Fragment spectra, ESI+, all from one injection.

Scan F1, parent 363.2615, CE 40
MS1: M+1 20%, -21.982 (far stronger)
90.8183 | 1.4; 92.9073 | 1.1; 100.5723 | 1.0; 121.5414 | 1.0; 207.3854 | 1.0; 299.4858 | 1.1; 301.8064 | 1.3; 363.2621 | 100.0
Composition C19H36N2NaO3+; not identified further. Another ion of the same compound would help confirm this. Elutes at 45 s.

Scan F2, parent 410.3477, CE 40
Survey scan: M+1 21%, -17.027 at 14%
57.0709 | 93.9 [C4H9+]; 71.0863 | 47.9 [C5H11+]; 89.0605 | 100.0; 133.0867 | 58.4; 192.9777 | 39.7; 207.8183 | 43.0; 239.1487 | 66.3; 301.7887 | 72.4; 305.2135 | 43.2; 393.3225 | 67.9 [C21H45O6+ (NH3 lost)]
Tentatively 2-[2-[2-[2-(2-undecoxyethoxy)ethoxy]ethoxy]ethoxy]ethanol, CCCCCCCCCCCOCCOCCOCCOCCOCCO or a related isomer (C21H44O6, [M+NH4]+). Elutes at 97 s.
Ranked candidates for C21H44O6 [M+NH4]+: 2-[2-[2-[2-(2-undecoxyethoxy)ethoxy]ethoxy]ethoxy]ethanol, CCCCCCCCCCCOCCOCCOCCOCCOCCO 53%; CC(C)CCCCCCCCOCCOCCOCCOCCOCCO 6%; CCCCCCCC(C)CCOCCOCCOCCOCCOCCO 5%; CCC(C)CCCCCCCOCCOCCOCCOCCOCCO 5%; not listed 31%

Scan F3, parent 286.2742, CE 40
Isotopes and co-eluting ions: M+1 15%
57.0709 | 5.3 [C4H9+]; 58.0661 | 100.0 [C3H8N+]; 76.0766 | 33.8 [C3H10NO+]; 255.2322 | 30.1; 286.2753 | 36.1 [C17H36NO2+ precursor]
Tentatively N-(2-hydroxypropyl)tetradecanamide, CCCCCCCCCCCCCC(=O)NCC(C)O or a related isomer (C17H35NO2, [M+H]+). Elutes at 74 s.
Ranked candidates for C17H35NO2 [M+H]+: N-(2-hydroxypropyl)tetradecanamide, CCCCCCCCCCCCCC(=O)NCC(C)O 54%; not listed 46%

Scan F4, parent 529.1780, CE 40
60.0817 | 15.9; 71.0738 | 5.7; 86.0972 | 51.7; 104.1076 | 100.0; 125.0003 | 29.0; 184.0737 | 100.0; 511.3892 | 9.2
Low-mass fragments fit 104.1076 C5H14NO+, 86.0972 C5H12N+. Possible markers: 104.1076 (choline). No formula scored well. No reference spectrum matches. Elutes at 98 s.

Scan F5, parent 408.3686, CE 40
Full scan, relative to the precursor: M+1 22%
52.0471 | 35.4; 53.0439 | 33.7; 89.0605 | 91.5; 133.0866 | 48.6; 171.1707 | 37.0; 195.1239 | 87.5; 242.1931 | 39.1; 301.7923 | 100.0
Best ion formula, uncertain: C22H50NO5+. A better scan would help confirm this. Much of the strong signal is not assigned to this ion. Elutes at 120 s.

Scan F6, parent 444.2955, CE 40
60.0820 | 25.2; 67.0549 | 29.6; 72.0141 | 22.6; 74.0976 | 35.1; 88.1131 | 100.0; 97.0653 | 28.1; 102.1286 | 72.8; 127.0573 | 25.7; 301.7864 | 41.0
Low-mass fragments fit 102.1286 C6H16N+, 97.0653 C6H9O+, 67.0549 C5H7+. No formula scored well. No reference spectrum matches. The spectrum may be mixed. Elutes at 36 s.

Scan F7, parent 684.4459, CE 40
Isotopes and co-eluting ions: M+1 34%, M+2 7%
58.0662 | 4.4 [C3H8N+]; 60.0819 | 6.0 [C3H10N+]; 86.0973 | 26.0 [C5H12N+]; 125.0003 | 17.8 [C2H6O4P+]; 184.0739 | 100.0 [C5H15NO4P+]; 222.0898 | 4.5 [C8H17NO4P+]; 650.4400 | 5.4
Best ion formula, uncertain: C33H67NO11P+. Another ion of the same compound would help confirm this. Elutes at 110 s.

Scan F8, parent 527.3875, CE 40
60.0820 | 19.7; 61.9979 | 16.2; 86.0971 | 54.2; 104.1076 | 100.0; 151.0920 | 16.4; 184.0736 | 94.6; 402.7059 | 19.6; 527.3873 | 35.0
Low-mass fragments fit 104.1076 C5H14NO+, 86.0971 C5H12N+. Possible markers: 104.1076 (choline). No formula scored well. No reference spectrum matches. Elutes at 99 s.

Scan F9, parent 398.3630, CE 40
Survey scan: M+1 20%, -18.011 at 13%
56.0506 | 22.0 [C3H6N+]; 62.9749 | 12.8; 74.0610 | 100.0 [C3H8NO+]; 264.3132 | 14.6; 301.7919 | 24.3; 306.3265 | 14.2; 311.2952 | 18.9; 318.9694 | 13.3; 340.3225 | 29.0 [C21H42NO2+ (C3H6O lost)]; 352.1595 | 15.3; 398.3645 | 33.9 [C24H48NO3+ precursor]
Best ion formula, uncertain: C24H48NO3+. Elutes at 174 s.

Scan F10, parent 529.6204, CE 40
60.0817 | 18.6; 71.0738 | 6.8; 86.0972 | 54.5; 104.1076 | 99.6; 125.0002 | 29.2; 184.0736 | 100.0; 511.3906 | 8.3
Low-mass fragments fit 104.1076 C5H14NO+, 86.0972 C5H12N+. Possible markers: 104.1076 (choline). No formula scored well. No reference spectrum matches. The spectrum may be mixed. Elutes at 99 s.

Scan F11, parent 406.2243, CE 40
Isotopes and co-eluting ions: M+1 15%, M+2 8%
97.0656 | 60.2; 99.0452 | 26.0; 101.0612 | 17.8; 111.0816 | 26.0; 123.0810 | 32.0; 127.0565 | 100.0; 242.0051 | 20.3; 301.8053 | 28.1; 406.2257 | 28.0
Low-mass fragments fit 123.0810 C8H11O+, 111.0816 C7H11O+, 99.0452 C5H7O2+, 97.0656 C6H9O+. No formula scored well. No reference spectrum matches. Elutes at 37 s.

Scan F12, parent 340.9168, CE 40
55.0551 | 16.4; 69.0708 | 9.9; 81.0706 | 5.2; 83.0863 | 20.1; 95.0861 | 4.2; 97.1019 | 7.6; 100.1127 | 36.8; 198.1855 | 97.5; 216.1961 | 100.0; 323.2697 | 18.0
Low-mass fragments fit 100.1127 C6H14N+, 97.1019 C7H13+, 83.0863 C6H11+, 81.0706 C6H9+, 69.0708 C5H9+. No formula scored well. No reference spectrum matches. The spectrum may be mixed. Elutes at 46 s.

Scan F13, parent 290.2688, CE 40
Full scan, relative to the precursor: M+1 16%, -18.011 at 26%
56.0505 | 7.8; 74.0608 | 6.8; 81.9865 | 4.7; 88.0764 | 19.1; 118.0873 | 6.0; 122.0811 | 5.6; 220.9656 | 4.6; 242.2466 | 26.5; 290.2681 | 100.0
Low-mass fragments fit 118.0873 C5H12NO2+, 88.0764 C4H10NO+, 74.0608 C3H8NO+. No formula scored well. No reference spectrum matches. Elutes at 44 s.

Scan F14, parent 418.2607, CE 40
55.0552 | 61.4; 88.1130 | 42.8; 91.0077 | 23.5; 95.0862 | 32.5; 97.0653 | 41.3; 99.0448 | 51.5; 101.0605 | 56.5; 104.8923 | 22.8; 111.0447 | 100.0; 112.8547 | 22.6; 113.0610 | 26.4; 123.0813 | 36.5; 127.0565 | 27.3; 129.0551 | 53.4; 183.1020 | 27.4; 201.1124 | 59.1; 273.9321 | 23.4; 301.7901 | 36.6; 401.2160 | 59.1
Low-mass fragments fit 129.0551 C6H9O3+, 123.0813 C8H11O+, 111.0447 C6H7O2+, 101.0605 C5H9O2+, 99.0448 C5H7O2+, 97.0653 C6H9O+, 95.0862 C7H11+, 88.1130 C5H14N+. No formula scored well. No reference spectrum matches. The spectrum may be mixed. Elutes at 39 s.

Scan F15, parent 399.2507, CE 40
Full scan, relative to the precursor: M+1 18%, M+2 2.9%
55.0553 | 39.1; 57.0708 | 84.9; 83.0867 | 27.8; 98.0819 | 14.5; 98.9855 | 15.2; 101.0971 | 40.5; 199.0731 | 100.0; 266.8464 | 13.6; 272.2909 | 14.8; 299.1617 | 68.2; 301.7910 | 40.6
Best ion formula, uncertain: C18H40O7P+. A better scan would help confirm this. Elutes at 77 s.

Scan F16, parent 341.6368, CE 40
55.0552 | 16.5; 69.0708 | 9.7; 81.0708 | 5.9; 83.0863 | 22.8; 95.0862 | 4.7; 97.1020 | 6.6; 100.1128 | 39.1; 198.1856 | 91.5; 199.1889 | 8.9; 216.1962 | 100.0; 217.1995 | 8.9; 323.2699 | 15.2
Low-mass fragments fit 100.1128 C6H14N+, 97.1020 C7H13+, 83.0863 C6H11+, 81.0708 C6H9+, 69.0708 C5H9+. No formula scored well. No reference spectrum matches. The spectrum may be mixed. Elutes at 46 s.

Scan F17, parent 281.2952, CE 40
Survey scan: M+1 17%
97.0770 | 4.9 [C5H9N2+ (C13H28 lost)]; 218.9674 | 3.3; 281.2957 | 100.0 [C18H37N2+ precursor]
Best ion formula, uncertain: C18H37N2+. Another ion of the same compound would help confirm this. Elutes at 91 s.

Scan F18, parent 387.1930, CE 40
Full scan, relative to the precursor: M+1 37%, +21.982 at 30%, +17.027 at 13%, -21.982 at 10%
57.0708 | 11.3 [C4H9+]; 59.0616 | 10.1 [C2H7N2+]; 71.0501 | 16.1 [C4H7O+]; 83.0501 | 19.4 [C5H7O+]; 84.9732 | 6.7; 160.0042 | 6.5; 173.2253 | 6.6; 175.0159 | 85.9; 231.0773 | 10.9 [C12H11N2O3+ (C9H16O2 lost)]; 301.7829 | 12.1; 331.1304 | 100.0 [C17H19N2O5+ (C4H8 lost)]; 378.2148 | 7.2; 387.1942 | 23.5 [C21H27N2O5+ precursor]
Best ion formula, uncertain: C21H27N2O5+. Elutes at 45 s.

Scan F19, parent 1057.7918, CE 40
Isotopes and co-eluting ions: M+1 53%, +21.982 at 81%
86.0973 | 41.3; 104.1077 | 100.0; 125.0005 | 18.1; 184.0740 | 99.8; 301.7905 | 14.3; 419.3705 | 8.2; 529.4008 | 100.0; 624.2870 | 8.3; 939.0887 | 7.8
The ion at 529.4008 would be the monomer if this is a proton-bound dimer. Low-mass fragments fit 104.1077 C5H14NO+, 86.0973 C5H12N+. Possible markers: 104.1077 (choline). No formula scored well. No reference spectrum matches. Elutes at 99 s.

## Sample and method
MS platform: Thermo Q Exactive HF hybrid Orbitrap
Sample: run type: blank
Title: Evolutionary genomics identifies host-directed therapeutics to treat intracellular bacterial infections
